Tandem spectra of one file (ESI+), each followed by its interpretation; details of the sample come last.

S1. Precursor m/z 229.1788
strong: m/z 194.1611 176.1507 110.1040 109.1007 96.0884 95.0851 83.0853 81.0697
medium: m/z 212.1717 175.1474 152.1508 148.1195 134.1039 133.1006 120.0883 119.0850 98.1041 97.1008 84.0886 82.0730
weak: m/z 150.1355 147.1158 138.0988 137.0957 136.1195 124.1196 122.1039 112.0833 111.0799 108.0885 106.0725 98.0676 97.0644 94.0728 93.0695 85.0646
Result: C13H25O3+; most likely C13H24O3 as [M+H]+. No structure assigned. Much of the strong signal is not assigned to this ion. It comes off at 561 s.

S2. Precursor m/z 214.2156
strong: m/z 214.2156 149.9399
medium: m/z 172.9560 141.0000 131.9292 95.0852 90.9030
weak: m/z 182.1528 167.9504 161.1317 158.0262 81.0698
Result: Likely inorganic or metal-containing ion. It comes off at 618 s.

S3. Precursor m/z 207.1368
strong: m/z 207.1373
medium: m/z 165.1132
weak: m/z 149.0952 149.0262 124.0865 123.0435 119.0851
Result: C13H19O2+; most likely C13H18O2 as [M+H]+. No structure assigned. It comes off at 583 s.

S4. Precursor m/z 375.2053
strong: m/z 319.1429 [C20H19N2O2+ loss of C4H8] 291.1480 [C19H19N2O+ loss of C5H8O]
medium: m/z 301.1309 280.2339
weak: m/z 375.2095 [C24H27N2O2+ (precursor)] 343.1526 334.2705 319.1804 289.1317 [C19H17N2O+ loss of C5H10O] 276.2038 276.1243 273.1386 263.1535 [C18H19N2+ loss of C6H8O2] 248.2069 110.1039 105.0341 95.0851 91.9129 81.0697
Result: C24H27N2O2+; most likely C24H26N2O2 as [M+H]+. No structure assigned. It comes off at 639 s.

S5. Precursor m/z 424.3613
strong: m/z 133.0854 89.0594
medium: m/z 407.3352 [C22H47O6+ loss of NH3] 239.1480 [C10H23O6+ loss of C12H27N] 177.1114 85.1009 [C6H13+]
weak: m/z 301.2727 257.2462 195.1219 151.0960 [C6H15O4+] 117.0904 111.1165 107.0698 99.1165 97.1008 92.0570 91.0539 [C7H7+]
Result: [M+NH4]+ of C22H46O6; probably Laureth-5, CCCCCCCCCCCCOCCOCCOCCOCCOCCO or a near isomer. Likely class: Organooxygen compounds. It comes off at 653 s.
Ranked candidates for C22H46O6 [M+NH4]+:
Laureth-5, CCCCCCCCCCCCOCCOCCOCCOCCOCCO, p=82%
something else, p=18%

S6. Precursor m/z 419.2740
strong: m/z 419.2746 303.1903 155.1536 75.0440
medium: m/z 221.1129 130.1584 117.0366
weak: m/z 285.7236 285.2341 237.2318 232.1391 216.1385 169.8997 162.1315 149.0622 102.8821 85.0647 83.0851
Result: Ranked ion formulas (unconfirmed): C20H39N2O7+, score 0.11. By mass alone: 155.1536 C9H19N2+, 130.1584 C8H20N+, 85.0647 C5H9O+, 83.0851 C6H11+, 75.0440 C3H7O2+. It comes off at 614 s.

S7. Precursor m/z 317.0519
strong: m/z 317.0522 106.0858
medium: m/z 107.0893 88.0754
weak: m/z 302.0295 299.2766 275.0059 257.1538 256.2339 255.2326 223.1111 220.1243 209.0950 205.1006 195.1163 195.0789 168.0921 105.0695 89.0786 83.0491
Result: By mass alone: 106.0858 C4H12NO2+, 88.0754 C4H10NO+. It comes off at 620 s.

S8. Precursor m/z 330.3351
strong: m/z 330.3355 [C20H44NO2+ (precursor)]
medium: m/z 113.0592 95.0852 [C7H11+]
weak: m/z 313.2361 312.3244 [C20H42NO+ loss of H2O] 295.2241 281.2114 263.1999 183.1732 173.1165 165.1635 [C12H21+ loss of C8H23NO2] 159.1007 141.0903 131.0698 123.1167 [C9H15+] 109.1007 [C8H13+] 106.0857 102.0909 95.0487 88.0754 85.0645 [C5H9O+] 83.0853 [C6H11+] 81.0698 [C6H9+]
Result: Ion formula C20H44NO2+; adduct and structure open. It comes off at 622 s.

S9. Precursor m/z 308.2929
strong: m/z 308.2916 [C20H38NO+ (precursor)] 291.2670 [C20H35O+ loss of NH3] 273.2570 [C20H33+ loss of H2O + NH3] 133.1005 [C10H13+ loss of C10H25NO] 123.1160 [C9H15+ loss of C11H23NO] 109.1008 [C8H13+ loss of C12H25NO] 97.1008 [C7H13+] 95.0852 [C7H11+] 83.0854 [C6H11+] 81.0697 [C6H9+]
medium: m/z 175.1476 172.1149 161.1321 [C12H17+ loss of C8H21NO] 149.1321 [C11H17+ loss of C9H21NO] 147.1162 [C11H15+ loss of C9H23NO] 137.1320 [C10H17+ loss of C10H21NO] 135.1162 [C10H15+ loss of C10H23NO] 121.1006 [C9H13+ loss of C11H25NO] 119.0854 [C9H11+ loss of C11H27NO] 114.0911 [C6H12NO+ loss of C14H26] 111.1163 [C8H15+ loss of C12H23NO] 111.0798 [C7H11O+ loss of C13H27N] 107.0850 [C8H11+] 105.0697 [C8H9+] 100.0752 [C5H10NO+] 97.0645 [C6H9O+] 93.0696 [C7H9+] 91.0538 [C7H7+] 89.0594 79.0542 [C6H7+]
weak: m/z 276.2008 236.0587 179.1777 177.1631 [C13H21+ loss of C7H17NO] 151.0956 85.1010 [C6H13+]
Result: C20H38NO+; most likely C20H37NO as [M+H]+. No structure assigned. It comes off at 649 s.

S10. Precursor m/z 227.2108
strong: m/z 210.1844 [C13H24NO+ loss of NH3]
medium: m/z 163.0022 90.9763 84.9596
weak: m/z 227.2110 [C13H27N2O+ (precursor)] 163.1482 162.0069 109.1007 95.0855 83.0474 81.0695
Result: Ion formula probably C13H27N2O+. It comes off at 561 s.

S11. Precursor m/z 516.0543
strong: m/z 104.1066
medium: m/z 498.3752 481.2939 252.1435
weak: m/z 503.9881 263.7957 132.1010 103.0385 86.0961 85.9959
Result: By mass alone: 132.1010 C6H14NO2+, 104.1066 C5H14NO+, 103.0385 C4H7O3+, 86.0961 C5H12N+. Possible markers: 104.1066 (choline). It comes off at 636 s.

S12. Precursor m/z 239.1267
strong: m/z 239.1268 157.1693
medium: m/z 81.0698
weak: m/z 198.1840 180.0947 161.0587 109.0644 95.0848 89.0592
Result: Ion formula C13H19O4+; adduct and structure open. This scan alone may not settle the call. It comes off at 586 s.

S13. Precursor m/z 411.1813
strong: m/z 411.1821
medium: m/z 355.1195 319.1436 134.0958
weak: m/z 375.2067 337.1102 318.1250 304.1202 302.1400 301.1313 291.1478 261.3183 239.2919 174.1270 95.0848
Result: Ranked ion formulas (unconfirmed): C24H28ClN2O2+, score 0.71. Top candidate: [M+H]+ of C24H27ClN2O2. Under C24H28ClN2O2+: main product ions: 355.1195 C20H20ClN2O2+, 319.1436 C20H19N2O2+, 318.1250 C18H21ClNO2+, 291.1478 C19H19N2O+, 174.1270 C12H16N+, 134.0958 C9H12N+, 95.0848 C7H11+. Neutral losses: C4H8 to 355.1195. It comes off at 599 s.

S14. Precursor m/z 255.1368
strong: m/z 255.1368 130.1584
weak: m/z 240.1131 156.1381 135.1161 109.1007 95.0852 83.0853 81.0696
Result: By mass alone: 130.1584 C8H20N+, 109.1007 C8H13+, 95.0852 C7H11+. It comes off at 634 s.

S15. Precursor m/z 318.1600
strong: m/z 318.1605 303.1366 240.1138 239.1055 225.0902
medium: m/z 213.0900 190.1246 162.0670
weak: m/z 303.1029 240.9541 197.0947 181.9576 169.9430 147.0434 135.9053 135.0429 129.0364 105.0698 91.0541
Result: Ranked ion formulas (unconfirmed): C18H25NO2P+, score 0.77; C19H25ClNO+, score 0.13. Top candidate: [M+H]+ of C18H24NO2P. Under C18H25NO2P+: peaks explained: 240.1138 C12H19NO2P+, 162.0670 C6H13NO2P+. Neutral losses: C6H6 to 240.1138. It comes off at 638 s.

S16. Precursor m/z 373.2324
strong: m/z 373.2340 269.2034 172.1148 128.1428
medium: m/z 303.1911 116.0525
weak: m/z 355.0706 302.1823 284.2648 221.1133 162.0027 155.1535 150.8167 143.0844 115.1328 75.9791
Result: Ranked ion formulas (unconfirmed): C19H37N2OS2+, score 0.27. By mass alone: 155.1535 C9H19N2+, 128.1428 C8H18N+. It comes off at 580 s.

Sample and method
Source given for the study: environmental samples
Instrument: Q Exactive
Preparation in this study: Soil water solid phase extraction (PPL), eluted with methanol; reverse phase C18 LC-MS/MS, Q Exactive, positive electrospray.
Run details: material: soil dissolved organic matter; method: C18 reverse phase, positive mode, Q Exactive; extract: solid phase extraction (PPL), methanol; setting: Amazon rain-forest soil
Data set: Soil DOM
